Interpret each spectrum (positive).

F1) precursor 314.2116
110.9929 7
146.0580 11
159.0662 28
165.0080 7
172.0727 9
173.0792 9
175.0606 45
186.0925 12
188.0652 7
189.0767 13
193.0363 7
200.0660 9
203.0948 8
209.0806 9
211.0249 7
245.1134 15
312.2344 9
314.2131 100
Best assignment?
Ion C20H28NO2+, likely [M+H]+ of C20H27NO2; structure open. RT = 5.1 min

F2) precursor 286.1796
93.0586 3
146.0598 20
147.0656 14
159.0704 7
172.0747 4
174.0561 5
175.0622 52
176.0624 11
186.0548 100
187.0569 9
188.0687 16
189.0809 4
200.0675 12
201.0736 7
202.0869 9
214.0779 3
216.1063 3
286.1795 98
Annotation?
Likely calcium adduct ion: CaC15H29NNa+. Estimated probability 0.79. RT = 5.0 min

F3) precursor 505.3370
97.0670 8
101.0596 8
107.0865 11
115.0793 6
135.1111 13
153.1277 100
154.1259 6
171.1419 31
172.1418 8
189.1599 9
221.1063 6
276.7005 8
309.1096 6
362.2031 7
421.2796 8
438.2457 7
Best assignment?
Ion formula probably C26H49O9+. This scan alone may not settle the call. Estimated probability 0.63. RT = 5.0 min.
Chance of each structure for C26H48O9 [M+H]+: 0.30 Rha-C10-C10, CCCCCCCC(CC(=O)O)OC(=O)CC(CCCCCCC)OC1OC(C)C(O)C(O)C1O; 0.70 something else

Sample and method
Sample origin: Pseudomonas aeruginosa
Instrument: microTOF LC
This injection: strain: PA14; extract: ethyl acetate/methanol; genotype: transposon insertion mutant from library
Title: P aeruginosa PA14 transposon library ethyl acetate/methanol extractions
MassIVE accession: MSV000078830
